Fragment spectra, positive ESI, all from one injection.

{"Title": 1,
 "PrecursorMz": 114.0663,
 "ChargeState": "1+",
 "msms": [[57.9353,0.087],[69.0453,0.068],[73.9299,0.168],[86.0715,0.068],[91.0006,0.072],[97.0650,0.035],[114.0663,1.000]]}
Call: Ion C4H8N3O+, likely [M+H]+ of C4H7N3O; structure open. Retention 668 s.

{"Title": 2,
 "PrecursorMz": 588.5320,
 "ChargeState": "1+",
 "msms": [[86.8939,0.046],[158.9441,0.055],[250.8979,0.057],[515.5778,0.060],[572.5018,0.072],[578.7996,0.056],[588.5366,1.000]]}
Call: Reads as inorganic or metal-containing ion. Confidence 0.65. Retention 666 s.

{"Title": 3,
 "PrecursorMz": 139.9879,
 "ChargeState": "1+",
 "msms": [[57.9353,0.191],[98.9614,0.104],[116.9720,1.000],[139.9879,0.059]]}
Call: Reads as inorganic or metal-containing ion. Confidence 0.80. Retention 670 s.

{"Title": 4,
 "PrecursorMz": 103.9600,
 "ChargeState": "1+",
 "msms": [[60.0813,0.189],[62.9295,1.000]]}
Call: Reads as inorganic or metal-containing ion. A better scan would help confirm this. Confidence 0.78. Retention 674 s.

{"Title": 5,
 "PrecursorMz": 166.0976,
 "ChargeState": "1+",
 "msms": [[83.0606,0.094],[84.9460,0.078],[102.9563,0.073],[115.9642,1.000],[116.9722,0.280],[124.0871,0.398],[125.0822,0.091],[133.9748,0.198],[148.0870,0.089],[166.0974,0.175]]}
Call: The ion is C8H12N3O+. A better scan would help confirm this. Some main peaks are unassigned, so the spectrum may be mixed. Retention 674 s.

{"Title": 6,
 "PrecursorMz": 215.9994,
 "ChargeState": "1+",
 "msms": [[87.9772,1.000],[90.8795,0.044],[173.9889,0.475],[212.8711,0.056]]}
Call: Reads as inorganic or metal-containing ion. Confidence 0.65. Retention 667 s.

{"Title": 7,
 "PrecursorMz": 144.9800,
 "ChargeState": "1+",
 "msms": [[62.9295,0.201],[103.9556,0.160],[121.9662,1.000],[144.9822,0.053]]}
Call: Reads as inorganic or metal-containing ion. A better scan would help confirm this. Confidence 0.78. Retention 671 s.

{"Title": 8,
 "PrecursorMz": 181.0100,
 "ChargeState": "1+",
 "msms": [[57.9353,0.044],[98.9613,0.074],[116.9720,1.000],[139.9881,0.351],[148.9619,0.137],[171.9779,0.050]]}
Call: Reads as inorganic or metal-containing ion. Confidence 0.80. Retention 669 s.

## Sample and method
Species: Mus musculus
Acquired on: Q Exactive
Preparation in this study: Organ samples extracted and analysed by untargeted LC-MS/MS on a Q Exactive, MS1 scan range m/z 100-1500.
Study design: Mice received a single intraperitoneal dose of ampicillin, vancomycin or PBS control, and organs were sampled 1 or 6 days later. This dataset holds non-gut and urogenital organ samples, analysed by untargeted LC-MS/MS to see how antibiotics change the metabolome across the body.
Sex: female
Dataset: ABX 3D Mouse Plates 22-28
Keywords: 3DMouse
